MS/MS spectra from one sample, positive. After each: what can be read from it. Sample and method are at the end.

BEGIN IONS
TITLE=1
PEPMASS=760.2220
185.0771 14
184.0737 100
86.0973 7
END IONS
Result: Reads as siloxane background ion. This scan alone may not settle the call. (p = 0.93) The spectrum may be mixed. Observed at 33.0 min. CE 30.

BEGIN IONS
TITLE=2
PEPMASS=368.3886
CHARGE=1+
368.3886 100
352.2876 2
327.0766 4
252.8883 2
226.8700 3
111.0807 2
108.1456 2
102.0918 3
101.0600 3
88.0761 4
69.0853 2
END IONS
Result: Tentative composition C24H50NO+. Observed at 32.4 min. CE 30.

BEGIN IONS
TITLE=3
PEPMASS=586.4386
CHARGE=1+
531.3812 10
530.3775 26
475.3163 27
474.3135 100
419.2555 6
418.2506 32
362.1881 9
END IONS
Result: Likely formula C36H60NO3P ([M+H]+, ion C36H61NO3P+). Likely class: Benzene and substituted derivatives. (p = 0.82). Observed at 32.4 min. CE 30.
Assigned peaks: m/z 362.1881 C20H29NO3P+ | m/z 418.2506 C24H37NO3P+ | m/z 474.3135 C28H45NO3P+ | m/z 530.3775 C32H53NO3P+ (C4H8 lost)
Candidates for C36H60NO3P [M+H]+, with the chance of each: CCCCN(CCCC)P(=O)(Oc1ccc(C(C)(C)C)cc1C(C)(C)C)Oc1ccc(C(C)(C)C)cc1C(C)(C)C (in silico) 0.11 | CC(C)(C)c1cc(C(C)(C)C)c(OP(N)(=O)Oc2c(C(C)(C)C)cc(C(C)(C)C)cc2C(C)(C)C)c(C(C)(C)C)c1 (in silico) 0.03 | something else 0.86

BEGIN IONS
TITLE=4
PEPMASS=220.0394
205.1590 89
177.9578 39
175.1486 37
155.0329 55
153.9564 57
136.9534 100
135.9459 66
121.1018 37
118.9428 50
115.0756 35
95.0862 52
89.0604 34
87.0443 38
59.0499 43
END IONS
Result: No confident match or formula. Observed at 32.5 min. CE 30.

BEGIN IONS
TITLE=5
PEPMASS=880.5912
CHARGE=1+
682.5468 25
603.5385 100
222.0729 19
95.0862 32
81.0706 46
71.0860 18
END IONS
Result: Tentative composition C45H87NO13P+. (p = 0.72). Observed at 33.0 min. CE 30.
Assigned peaks: m/z 71.0860 C5H11+ | m/z 81.0706 C6H9+ | m/z 95.0862 C7H11+

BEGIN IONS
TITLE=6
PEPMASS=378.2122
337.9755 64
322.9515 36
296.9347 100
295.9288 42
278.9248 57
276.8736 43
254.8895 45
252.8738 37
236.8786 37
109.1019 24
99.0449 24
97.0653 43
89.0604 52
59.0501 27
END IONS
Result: Tentative composition C17H32NO8+. This spectrum alone may not be enough to confirm it. Some main peaks are unassigned, so the spectrum may be mixed. Observed at 32.3 min. CE 30.

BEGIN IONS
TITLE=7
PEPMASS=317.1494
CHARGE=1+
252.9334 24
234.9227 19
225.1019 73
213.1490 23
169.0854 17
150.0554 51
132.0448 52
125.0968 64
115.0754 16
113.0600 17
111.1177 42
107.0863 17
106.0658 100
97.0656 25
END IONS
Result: No annotation. Observed at 32.3 min. CE 30.

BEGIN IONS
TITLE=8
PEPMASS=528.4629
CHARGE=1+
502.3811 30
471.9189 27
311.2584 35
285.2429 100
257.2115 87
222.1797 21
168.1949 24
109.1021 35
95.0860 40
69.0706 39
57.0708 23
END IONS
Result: Likely formula C31H58O5 ([M+NH4]+, ion C31H62NO5+). (p = 0.80). Observed at 32.5 min. CE 30.
Assigned peaks: m/z 57.0708 C4H9+ | m/z 69.0706 C5H9+ | m/z 95.0860 C7H11+ | m/z 109.1021 C8H13+ | m/z 257.2115 C15H29O3+ | m/z 285.2429 C17H33O3+ | m/z 311.2584 C19H35O3+

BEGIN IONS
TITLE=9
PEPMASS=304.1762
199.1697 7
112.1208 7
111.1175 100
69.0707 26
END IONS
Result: Tentative formulas, best first: C14H26NO6+, score 0.30. The spectrum may be mixed. Observed at 32.3 min. CE 30.

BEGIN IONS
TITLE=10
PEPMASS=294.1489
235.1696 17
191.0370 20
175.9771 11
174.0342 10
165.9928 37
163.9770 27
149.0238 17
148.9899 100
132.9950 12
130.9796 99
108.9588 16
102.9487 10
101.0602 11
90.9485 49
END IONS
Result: Likely iron adduct ion: FeC12H30O4+. (p = 0.83). Observed at 32.5 min. CE 30.

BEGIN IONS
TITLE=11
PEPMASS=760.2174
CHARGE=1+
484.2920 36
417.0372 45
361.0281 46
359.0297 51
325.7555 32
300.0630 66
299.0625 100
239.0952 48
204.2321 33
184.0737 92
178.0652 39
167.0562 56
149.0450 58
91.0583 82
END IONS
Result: Reads as siloxane background ion. (p = 0.95). Observed at 32.6 min. CE 30.

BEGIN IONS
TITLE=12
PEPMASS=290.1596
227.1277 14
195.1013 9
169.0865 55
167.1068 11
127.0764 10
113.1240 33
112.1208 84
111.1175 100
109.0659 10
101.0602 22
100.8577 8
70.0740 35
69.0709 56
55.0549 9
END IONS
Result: Tentative composition C13H24NO6+. (p = 0.64). Observed at 32.6 min. CE 30.
Assigned peaks: m/z 55.0549 C4H7+ | m/z 69.0709 C5H9+ | m/z 101.0602 C5H9O2+ | m/z 109.0659 C7H9O+ | m/z 111.1175 C8H15+ | m/z 127.0764 C7H11O2+ | m/z 167.1068 C10H15O2+ | m/z 169.0865 C9H13O3+ | m/z 195.1013 C11H15O3+ (C2H9NO3 lost) | m/z 227.1277 C12H19O4+ (CH5NO2 lost)

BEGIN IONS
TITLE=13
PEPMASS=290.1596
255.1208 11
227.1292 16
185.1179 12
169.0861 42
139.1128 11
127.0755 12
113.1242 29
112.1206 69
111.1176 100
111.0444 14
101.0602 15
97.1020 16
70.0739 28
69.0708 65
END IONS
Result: Tentative composition C13H24NO6+. (p = 0.64). Observed at 33.1 min. CE 30.
Assigned peaks: m/z 69.0708 C5H9+ | m/z 97.1020 C7H13+ | m/z 101.0602 C5H9O2+ | m/z 111.0444 C6H7O2+ | m/z 111.1176 C8H15+ | m/z 127.0755 C7H11O2+ | m/z 139.1128 C9H15O+ | m/z 169.0861 C9H13O3+ | m/z 185.1179 C10H17O3+ | m/z 227.1292 C12H19O4+ (CH5NO2 lost)

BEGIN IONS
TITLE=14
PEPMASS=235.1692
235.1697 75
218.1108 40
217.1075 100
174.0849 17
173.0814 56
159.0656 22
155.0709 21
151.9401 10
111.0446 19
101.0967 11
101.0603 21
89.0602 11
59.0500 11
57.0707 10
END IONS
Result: Tentative composition C15H23O2+. This spectrum alone may not be enough to confirm it. Some main peaks are unassigned, so the spectrum may be mixed. Observed at 32.3 min. CE 30.

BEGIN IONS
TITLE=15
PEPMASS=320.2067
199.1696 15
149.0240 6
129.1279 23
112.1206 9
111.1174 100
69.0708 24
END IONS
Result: Likely formula C15H26O6 ([M+NH4]+, ion C15H30NO6+). (p = 0.78) The spectrum may be mixed. Observed at 32.9 min. CE 30.
Assigned peaks: m/z 69.0708 C5H9+ | m/z 111.1174 C8H15+ | m/z 129.1279 C8H17O+ | m/z 149.0240 C8H5O3+ | m/z 199.1696 C12H23O2+

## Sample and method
Species named by the depositors: Reticulitermes speratus
Instrument: Q Exactive
This injection: tissue: Queen food; organism: Reticulitermes speratus; isolate: QF_MT552
Repository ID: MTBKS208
